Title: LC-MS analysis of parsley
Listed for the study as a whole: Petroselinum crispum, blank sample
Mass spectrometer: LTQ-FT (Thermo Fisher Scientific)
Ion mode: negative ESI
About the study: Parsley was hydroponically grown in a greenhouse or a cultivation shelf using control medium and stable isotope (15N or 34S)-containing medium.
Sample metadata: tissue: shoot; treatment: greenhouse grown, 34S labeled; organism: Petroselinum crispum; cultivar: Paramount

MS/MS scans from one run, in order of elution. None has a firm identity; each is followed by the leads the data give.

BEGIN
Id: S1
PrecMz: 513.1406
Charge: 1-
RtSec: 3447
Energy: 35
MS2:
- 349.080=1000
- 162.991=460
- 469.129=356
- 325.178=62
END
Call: Ion formula C26H25O11-; adduct and structure open. A better scan would help confirm this.

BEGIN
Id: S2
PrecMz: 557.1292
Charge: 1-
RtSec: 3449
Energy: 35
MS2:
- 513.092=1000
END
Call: Tentative composition C27H25O13-. A better scan would help confirm this. Much of the strong signal is not assigned to this ion.

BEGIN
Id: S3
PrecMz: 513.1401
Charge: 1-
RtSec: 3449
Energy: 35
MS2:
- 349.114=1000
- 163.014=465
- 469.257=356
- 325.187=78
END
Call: Ion formula C26H25O11-; adduct and structure open. A better scan would help confirm this.

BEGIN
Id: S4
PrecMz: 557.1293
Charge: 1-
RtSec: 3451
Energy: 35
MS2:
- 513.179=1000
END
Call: Tentative composition C27H25O13-. A better scan would help confirm this. Much of the strong signal is not assigned to this ion.

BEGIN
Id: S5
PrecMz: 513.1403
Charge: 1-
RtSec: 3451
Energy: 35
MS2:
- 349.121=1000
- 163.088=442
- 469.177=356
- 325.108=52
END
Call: Ion formula C26H25O11-; adduct and structure open. A better scan would help confirm this.

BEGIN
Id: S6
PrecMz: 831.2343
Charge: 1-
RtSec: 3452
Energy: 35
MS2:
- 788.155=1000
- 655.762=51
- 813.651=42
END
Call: Tentative composition C39H43O20-. A better scan would help confirm this. Much of the strong signal is not assigned to this ion.

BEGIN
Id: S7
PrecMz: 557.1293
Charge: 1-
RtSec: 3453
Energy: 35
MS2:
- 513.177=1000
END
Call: Tentative composition C27H25O13-. A better scan would help confirm this. Much of the strong signal is not assigned to this ion.

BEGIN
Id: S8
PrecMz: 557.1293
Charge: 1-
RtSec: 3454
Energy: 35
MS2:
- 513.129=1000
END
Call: Tentative composition C27H25O13-. A better scan would help confirm this. Much of the strong signal is not assigned to this ion.

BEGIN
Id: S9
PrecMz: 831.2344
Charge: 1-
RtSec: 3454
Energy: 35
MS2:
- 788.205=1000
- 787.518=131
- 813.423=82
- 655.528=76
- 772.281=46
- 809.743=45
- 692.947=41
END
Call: Tentative composition C39H43O20-. A better scan would help confirm this. Much of the strong signal is not assigned to this ion.

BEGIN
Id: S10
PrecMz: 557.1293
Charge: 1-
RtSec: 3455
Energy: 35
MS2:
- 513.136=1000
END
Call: Tentative composition C27H25O13-. A better scan would help confirm this.

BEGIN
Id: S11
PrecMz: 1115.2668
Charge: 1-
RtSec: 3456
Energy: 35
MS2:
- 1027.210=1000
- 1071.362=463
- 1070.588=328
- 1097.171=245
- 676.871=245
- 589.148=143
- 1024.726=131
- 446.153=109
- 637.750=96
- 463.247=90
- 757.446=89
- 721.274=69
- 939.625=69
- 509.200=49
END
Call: Tentative composition C54H51O26-. This ion alone may not settle the call. Much of the strong signal is not assigned to this ion.

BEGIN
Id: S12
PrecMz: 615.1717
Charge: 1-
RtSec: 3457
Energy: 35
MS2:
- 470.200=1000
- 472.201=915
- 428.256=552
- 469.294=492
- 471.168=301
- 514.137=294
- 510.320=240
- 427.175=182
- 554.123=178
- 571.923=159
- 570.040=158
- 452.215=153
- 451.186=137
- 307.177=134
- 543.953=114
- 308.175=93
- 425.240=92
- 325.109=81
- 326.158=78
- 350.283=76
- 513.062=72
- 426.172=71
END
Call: Ion formula C30H31O14-; adduct and structure open. A better scan would help confirm this. Much of the strong signal is not assigned to this ion.

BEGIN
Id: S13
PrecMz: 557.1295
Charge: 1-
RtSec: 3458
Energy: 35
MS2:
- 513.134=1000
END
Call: Tentative composition C27H25O13-. A better scan would help confirm this.

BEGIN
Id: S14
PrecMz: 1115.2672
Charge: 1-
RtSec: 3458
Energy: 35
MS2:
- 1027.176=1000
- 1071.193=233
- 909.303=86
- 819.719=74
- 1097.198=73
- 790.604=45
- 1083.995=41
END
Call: Tentative composition C54H51O26-. This ion alone may not settle the call.

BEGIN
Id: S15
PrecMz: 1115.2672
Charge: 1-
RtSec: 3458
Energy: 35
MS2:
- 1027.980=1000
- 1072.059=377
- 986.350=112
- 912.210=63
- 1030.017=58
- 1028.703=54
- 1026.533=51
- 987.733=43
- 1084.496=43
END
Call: Tentative composition C54H51O26-. This ion alone may not settle the call. Much of the strong signal is not assigned to this ion.
